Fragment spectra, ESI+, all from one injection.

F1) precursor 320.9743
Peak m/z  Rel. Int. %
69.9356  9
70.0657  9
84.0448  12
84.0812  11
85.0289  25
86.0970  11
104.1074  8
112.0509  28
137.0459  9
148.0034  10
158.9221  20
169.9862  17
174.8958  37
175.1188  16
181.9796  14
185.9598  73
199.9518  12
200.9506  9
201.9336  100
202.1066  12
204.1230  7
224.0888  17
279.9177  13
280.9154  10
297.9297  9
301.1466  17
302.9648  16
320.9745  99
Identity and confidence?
Neutral losses: H2O to 302.9648, C6H10O5 to 158.9221. Small ions: 112.0509 C4H6N3O+, 104.1074 C5H14NO+, 86.0970 C5H12N+, 85.0289 C4H5O2+, 84.0812 C5H10N+, 84.0448 C4H6NO+, 70.0657 C4H8N+. It comes off at 0.3 min.

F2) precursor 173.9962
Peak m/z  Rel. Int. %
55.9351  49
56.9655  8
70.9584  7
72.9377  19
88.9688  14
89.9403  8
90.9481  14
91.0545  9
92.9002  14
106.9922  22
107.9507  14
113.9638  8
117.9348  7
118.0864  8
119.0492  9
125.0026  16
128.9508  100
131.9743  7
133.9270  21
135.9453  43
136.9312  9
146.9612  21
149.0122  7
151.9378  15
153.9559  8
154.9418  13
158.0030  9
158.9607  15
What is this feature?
Reads as inorganic or metal-containing ion. It comes off at 1.0 min.

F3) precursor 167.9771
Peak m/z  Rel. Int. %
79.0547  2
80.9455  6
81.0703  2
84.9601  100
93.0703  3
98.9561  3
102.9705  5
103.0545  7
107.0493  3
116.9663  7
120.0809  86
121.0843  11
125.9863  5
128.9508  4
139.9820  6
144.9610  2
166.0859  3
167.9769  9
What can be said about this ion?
No confident match or formula. It comes off at 1.0 min.

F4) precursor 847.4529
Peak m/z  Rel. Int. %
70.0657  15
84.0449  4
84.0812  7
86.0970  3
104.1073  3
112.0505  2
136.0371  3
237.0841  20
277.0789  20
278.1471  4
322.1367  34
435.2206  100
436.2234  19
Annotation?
Small ions: 84.0812 C5H10N+, 70.0657 C4H8N+. Commonly read as 70.0657 (proline immonium), though other structures fit. It comes off at 2.1 min.

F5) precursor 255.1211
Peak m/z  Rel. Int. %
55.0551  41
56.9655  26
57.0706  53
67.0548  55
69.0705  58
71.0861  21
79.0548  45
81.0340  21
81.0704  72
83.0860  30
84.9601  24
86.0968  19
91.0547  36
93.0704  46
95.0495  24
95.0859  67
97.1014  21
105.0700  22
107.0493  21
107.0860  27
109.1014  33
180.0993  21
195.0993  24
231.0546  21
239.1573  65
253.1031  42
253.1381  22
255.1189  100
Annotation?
Small ions: 109.1014 C8H13+, 105.0700 C8H9+, 97.1014 C7H13+, 95.0859 C7H11+, 95.0495 C6H7O+, 93.0704 C7H9+, 91.0547 C7H7+, 86.0968 C5H12N+, 83.0860 C6H11+, 81.0704 C6H9+, 79.0548 C6H7+, 71.0861 C5H11+, 69.0705 C5H9+, 67.0548 C5H7+, 57.0706 C4H9+, 55.0551 C4H7+. Commonly read as 91.0547 (benzyl or tropylium), 86.0968 (leucine or isoleucine immonium), though other structures fit. It comes off at 2.3 min.

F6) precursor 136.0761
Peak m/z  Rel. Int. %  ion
55.0186  10  C3H3O+ (loss of C5H7N)
55.9351  8
67.0548  14  C5H7+ (loss of C3H3NO)
69.0341  7  C4H5O+ (loss of C4H5N)
79.0547  24  C6H7+ (loss of C2H3NO)
81.0340  6  C5H5O+ (loss of C3H5N)
81.0704  20  C6H9+ (loss of C2HNO)
91.0546  100  C7H7+ (loss of CH3NO)
92.0579  8
93.0704  14  C7H9+ (loss of HNCO)
94.0409  9
94.0655  9  C6H8N+ (loss of C2H2O)
95.0495  7  C6H7O+ (loss of C2H3N)
95.0859  11
96.0447  9  C5H6NO+ (loss of C3H4)
107.0496  11  C7H7O+ (loss of CH3N)
107.0858  11
109.0651  20  C7H9O+ (loss of HCN)
109.1012  3
110.0352  6
110.0603  15  C6H8NO+ (loss of C2H2)
114.9708  5
117.0701  3
118.0653  26  C8H8N+ (loss of H2O)
119.0353  10
120.0446  9  C7H6NO+ (loss of CH4)
128.9508  11
136.0756  34  precursor
Best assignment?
The ion is C8H10NO+. A better scan would help confirm this. It comes off at 2.4 min.

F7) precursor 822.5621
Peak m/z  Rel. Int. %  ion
60.0815  6  C3H10N+
71.0735  3
86.0969  33  C5H12N+
98.9845  4
104.1073  3
124.9999  22
184.0733  100
185.0769  6
What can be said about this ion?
Tentative composition C44H82NNaO9P+. Class: Glycerophospholipids. This ion alone may not settle the call. It comes off at 4.1 min.

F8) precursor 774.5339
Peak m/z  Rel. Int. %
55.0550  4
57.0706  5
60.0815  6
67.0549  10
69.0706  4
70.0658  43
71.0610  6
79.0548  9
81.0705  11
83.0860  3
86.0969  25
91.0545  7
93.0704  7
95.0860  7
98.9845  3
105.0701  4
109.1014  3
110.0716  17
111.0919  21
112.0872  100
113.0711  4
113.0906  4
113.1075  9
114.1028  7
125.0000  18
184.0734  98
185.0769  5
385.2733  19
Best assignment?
Small ions: 114.1028 C5H12N3+, 113.1075 C6H13N2+, 112.0872 C5H10N3+, 111.0919 C6H11N2+, 110.0716 C5H8N3+, 95.0860 C7H11+, 93.0704 C7H9+, 91.0545 C7H7+, 86.0969 C5H12N+, 81.0705 C6H9+, 79.0548 C6H7+, 71.0610 C3H7N2+, 70.0658 C4H8N+, 67.0549 C5H7+, 60.0815 C3H10N+, 57.0706 C4H9+. Commonly read as 110.0716 (histidine immonium), 70.0658 (proline immonium), though other structures fit. It comes off at 5.1 min.

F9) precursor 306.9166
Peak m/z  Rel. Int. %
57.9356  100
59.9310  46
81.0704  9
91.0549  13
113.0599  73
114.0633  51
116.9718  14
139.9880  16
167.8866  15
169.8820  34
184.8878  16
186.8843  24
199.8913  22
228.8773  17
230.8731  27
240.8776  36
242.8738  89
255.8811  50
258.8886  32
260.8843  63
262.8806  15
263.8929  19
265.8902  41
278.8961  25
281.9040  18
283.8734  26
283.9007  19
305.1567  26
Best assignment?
Reads as inorganic or metal-containing ion. It comes off at 5.7 min.

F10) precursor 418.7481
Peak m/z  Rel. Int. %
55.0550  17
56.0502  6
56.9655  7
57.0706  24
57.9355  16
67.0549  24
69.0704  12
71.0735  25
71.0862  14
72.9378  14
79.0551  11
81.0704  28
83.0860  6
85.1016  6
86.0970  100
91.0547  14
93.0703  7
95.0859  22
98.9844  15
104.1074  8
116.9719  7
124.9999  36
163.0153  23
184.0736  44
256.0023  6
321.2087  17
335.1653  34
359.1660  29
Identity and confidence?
Small ions: 104.1074 C5H14NO+, 95.0859 C7H11+, 93.0703 C7H9+, 91.0547 C7H7+, 86.0970 C5H12N+, 85.1016 C6H13+, 83.0860 C6H11+, 81.0704 C6H9+, 79.0551 C6H7+, 71.0862 C5H11+, 69.0704 C5H9+, 67.0549 C5H7+, 57.0706 C4H9+, 56.0502 C3H6N+, 55.0550 C4H7+. It comes off at 5.8 min.

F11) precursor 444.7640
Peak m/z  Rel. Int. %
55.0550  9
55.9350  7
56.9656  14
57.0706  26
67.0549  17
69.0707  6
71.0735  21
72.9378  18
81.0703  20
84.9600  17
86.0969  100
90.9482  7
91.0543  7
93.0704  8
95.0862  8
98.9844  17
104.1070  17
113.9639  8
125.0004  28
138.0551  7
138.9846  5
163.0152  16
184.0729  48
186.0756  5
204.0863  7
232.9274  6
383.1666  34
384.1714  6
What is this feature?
Small ions: 104.1070 C5H14NO+, 95.0862 C7H11+, 93.0704 C7H9+, 91.0543 C7H7+, 86.0969 C5H12N+, 81.0703 C6H9+, 69.0707 C5H9+, 67.0549 C5H7+, 57.0706 C4H9+, 55.0550 C4H7+. Commonly read as 104.1070 (choline), though other structures fit. It comes off at 5.8 min.

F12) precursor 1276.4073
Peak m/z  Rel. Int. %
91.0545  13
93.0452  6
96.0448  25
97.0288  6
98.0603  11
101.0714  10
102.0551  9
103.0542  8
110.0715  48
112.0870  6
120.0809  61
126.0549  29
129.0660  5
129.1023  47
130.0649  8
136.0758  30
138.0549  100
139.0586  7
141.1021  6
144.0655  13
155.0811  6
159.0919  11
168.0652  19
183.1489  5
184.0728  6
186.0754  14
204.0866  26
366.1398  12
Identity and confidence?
Small ions: 159.0919 C10H11N2+, 144.0655 C6H10NO3+, 130.0649 C9H8N+, 129.0660 C5H9N2O2+, 120.0809 C8H10N+, 112.0870 C5H10N3+, 110.0715 C5H8N3+, 103.0542 C8H7+, 102.0551 C4H8NO2+, 101.0714 C4H9N2O+, 98.0603 C5H8NO+, 97.0288 C5H5O2+, 96.0448 C5H6NO+, 93.0452 C5H5N2+, 91.0545 C7H7+. Commonly read as 120.0809 (phenylalanine immonium), 110.0715 (histidine immonium), though other structures fit. It comes off at 5.9 min.

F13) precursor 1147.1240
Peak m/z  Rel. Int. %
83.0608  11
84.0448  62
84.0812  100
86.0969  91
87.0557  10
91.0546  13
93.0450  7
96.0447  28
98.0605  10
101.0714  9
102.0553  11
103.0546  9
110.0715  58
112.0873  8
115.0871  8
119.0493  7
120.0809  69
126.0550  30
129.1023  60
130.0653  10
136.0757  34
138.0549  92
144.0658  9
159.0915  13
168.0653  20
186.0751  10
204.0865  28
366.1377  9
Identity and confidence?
Small ions: 159.0915 C10H11N2+, 144.0658 C6H10NO3+, 130.0653 C9H8N+, 120.0809 C8H10N+, 115.0871 C5H11N2O+, 112.0873 C5H10N3+, 110.0715 C5H8N3+, 103.0546 C8H7+, 102.0553 C4H8NO2+, 101.0714 C4H9N2O+, 98.0605 C5H8NO+, 96.0447 C5H6NO+, 93.0450 C5H5N2+, 91.0546 C7H7+, 87.0557 C3H7N2O+, 86.0969 C5H12N+, 84.0812 C5H10N+, 84.0448 C4H6NO+, 83.0608 C4H7N2+. Commonly read as 120.0809 (phenylalanine immonium), 110.0715 (histidine immonium), 84.0812 (lysine or pipecolate immonium), though other structures fit. It comes off at 5.9 min.

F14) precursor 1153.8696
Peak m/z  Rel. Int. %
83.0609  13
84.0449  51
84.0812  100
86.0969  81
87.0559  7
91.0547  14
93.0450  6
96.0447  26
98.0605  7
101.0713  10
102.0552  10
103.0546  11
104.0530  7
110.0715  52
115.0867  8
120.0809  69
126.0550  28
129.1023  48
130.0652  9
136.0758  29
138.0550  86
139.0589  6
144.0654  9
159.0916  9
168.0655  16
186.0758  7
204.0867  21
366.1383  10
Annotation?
Small ions: 159.0916 C10H11N2+, 144.0654 C6H10NO3+, 130.0652 C9H8N+, 120.0809 C8H10N+, 115.0867 C5H11N2O+, 110.0715 C5H8N3+, 103.0546 C8H7+, 102.0552 C4H8NO2+, 101.0713 C4H9N2O+, 98.0605 C5H8NO+, 96.0447 C5H6NO+, 93.0450 C5H5N2+, 91.0547 C7H7+, 87.0559 C3H7N2O+, 86.0969 C5H12N+, 84.0812 C5H10N+, 84.0449 C4H6NO+, 83.0609 C4H7N2+. Commonly read as 120.0809 (phenylalanine immonium), 110.0715 (histidine immonium), 86.0969 (leucine or isoleucine immonium), though other structures fit. It comes off at 5.9 min.

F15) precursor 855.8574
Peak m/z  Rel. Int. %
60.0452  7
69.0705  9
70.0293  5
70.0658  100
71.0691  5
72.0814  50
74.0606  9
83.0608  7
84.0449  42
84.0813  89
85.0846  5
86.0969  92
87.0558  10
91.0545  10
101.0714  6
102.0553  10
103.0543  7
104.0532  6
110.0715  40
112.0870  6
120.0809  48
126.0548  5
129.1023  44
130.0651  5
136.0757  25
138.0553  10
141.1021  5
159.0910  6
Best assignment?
Small ions: 138.0553 C7H8NO2+, 130.0651 C9H8N+, 120.0809 C8H10N+, 112.0870 C5H10N3+, 110.0715 C5H8N3+, 103.0543 C8H7+, 102.0553 C4H8NO2+, 101.0714 C4H9N2O+, 91.0545 C7H7+, 87.0558 C3H7N2O+, 86.0969 C5H12N+, 84.0813 C5H10N+, 84.0449 C4H6NO+, 83.0608 C4H7N2+, 74.0606 C3H8NO+, 72.0814 C4H10N+, 70.0658 C4H8N+, 70.0293 C3H4NO+, 69.0705 C5H9+, 60.0452 C2H6NO+. Commonly read as 120.0809 (phenylalanine immonium), 110.0715 (histidine immonium), 84.0813 (lysine or pipecolate immonium), though other structures fit. It comes off at 5.9 min.

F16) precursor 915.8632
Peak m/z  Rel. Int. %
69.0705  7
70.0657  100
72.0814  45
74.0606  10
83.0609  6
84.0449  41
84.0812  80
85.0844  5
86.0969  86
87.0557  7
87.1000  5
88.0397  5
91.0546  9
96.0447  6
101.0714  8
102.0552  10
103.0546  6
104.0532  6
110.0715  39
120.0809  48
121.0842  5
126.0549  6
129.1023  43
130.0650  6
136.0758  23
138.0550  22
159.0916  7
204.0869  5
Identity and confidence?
Small ions: 159.0916 C10H11N2+, 130.0650 C9H8N+, 120.0809 C8H10N+, 110.0715 C5H8N3+, 103.0546 C8H7+, 102.0552 C4H8NO2+, 101.0714 C4H9N2O+, 96.0447 C5H6NO+, 91.0546 C7H7+, 87.0557 C3H7N2O+, 86.0969 C5H12N+, 84.0812 C5H10N+, 84.0449 C4H6NO+, 83.0609 C4H7N2+, 74.0606 C3H8NO+, 72.0814 C4H10N+, 70.0657 C4H8N+, 69.0705 C5H9+. Commonly read as 120.0809 (phenylalanine immonium), 110.0715 (histidine immonium), 86.0969 (leucine or isoleucine immonium), though other structures fit. It comes off at 5.9 min.

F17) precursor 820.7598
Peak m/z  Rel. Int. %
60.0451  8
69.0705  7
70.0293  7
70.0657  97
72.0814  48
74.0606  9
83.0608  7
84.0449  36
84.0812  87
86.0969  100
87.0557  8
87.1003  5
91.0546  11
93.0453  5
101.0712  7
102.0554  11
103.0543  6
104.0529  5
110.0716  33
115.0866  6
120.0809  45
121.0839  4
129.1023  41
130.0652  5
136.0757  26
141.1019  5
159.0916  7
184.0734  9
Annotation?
Small ions: 159.0916 C10H11N2+, 120.0809 C8H10N+, 115.0866 C5H11N2O+, 110.0716 C5H8N3+, 103.0543 C8H7+, 102.0554 C4H8NO2+, 101.0712 C4H9N2O+, 93.0453 C5H5N2+, 91.0546 C7H7+, 87.0557 C3H7N2O+, 86.0969 C5H12N+, 84.0812 C5H10N+, 84.0449 C4H6NO+, 83.0608 C4H7N2+, 74.0606 C3H8NO+, 72.0814 C4H10N+, 70.0657 C4H8N+, 70.0293 C3H4NO+, 69.0705 C5H9+, 60.0451 C2H6NO+. Commonly read as 120.0809 (phenylalanine immonium), 110.0716 (histidine immonium), 84.0812 (lysine or pipecolate immonium), though other structures fit. It comes off at 5.9 min.

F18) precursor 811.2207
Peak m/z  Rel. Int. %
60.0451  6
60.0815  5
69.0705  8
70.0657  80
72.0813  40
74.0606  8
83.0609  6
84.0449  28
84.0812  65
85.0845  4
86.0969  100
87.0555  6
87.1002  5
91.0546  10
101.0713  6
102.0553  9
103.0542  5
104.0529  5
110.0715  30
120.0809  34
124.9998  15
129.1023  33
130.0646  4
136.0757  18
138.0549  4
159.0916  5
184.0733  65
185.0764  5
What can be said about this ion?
Small ions: 120.0809 C8H10N+, 110.0715 C5H8N3+, 102.0553 C4H8NO2+, 101.0713 C4H9N2O+, 91.0546 C7H7+, 87.0555 C3H7N2O+, 86.0969 C5H12N+, 84.0812 C5H10N+, 84.0449 C4H6NO+, 83.0609 C4H7N2+, 74.0606 C3H8NO+, 72.0813 C4H10N+, 70.0657 C4H8N+, 69.0705 C5H9+, 60.0451 C2H6NO+. Commonly read as 120.0809 (phenylalanine immonium), 110.0715 (histidine immonium), 84.0812 (lysine or pipecolate immonium), though other structures fit. It comes off at 5.9 min.

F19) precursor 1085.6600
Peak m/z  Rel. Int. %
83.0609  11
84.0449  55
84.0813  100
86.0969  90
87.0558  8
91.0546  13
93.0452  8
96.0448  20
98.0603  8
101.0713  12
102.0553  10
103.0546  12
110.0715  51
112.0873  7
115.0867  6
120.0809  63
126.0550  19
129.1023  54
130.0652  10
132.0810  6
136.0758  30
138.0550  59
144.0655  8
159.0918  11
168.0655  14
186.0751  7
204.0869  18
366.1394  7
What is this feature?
Small ions: 159.0918 C10H11N2+, 144.0655 C6H10NO3+, 132.0810 C9H10N+, 130.0652 C9H8N+, 120.0809 C8H10N+, 115.0867 C5H11N2O+, 112.0873 C5H10N3+, 110.0715 C5H8N3+, 103.0546 C8H7+, 102.0553 C4H8NO2+, 101.0713 C4H9N2O+, 98.0603 C5H8NO+, 96.0448 C5H6NO+, 93.0452 C5H5N2+, 91.0546 C7H7+, 87.0558 C3H7N2O+, 86.0969 C5H12N+, 84.0813 C5H10N+, 84.0449 C4H6NO+, 83.0609 C4H7N2+. Commonly read as 120.0809 (phenylalanine immonium), 110.0715 (histidine immonium), 86.0969 (leucine or isoleucine immonium), though other structures fit. It comes off at 5.9 min.

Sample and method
Mass spectrometer: Q Exactive
Run details: method: C8 column, positive mode, Q Exactive; run type: pooled QC
Data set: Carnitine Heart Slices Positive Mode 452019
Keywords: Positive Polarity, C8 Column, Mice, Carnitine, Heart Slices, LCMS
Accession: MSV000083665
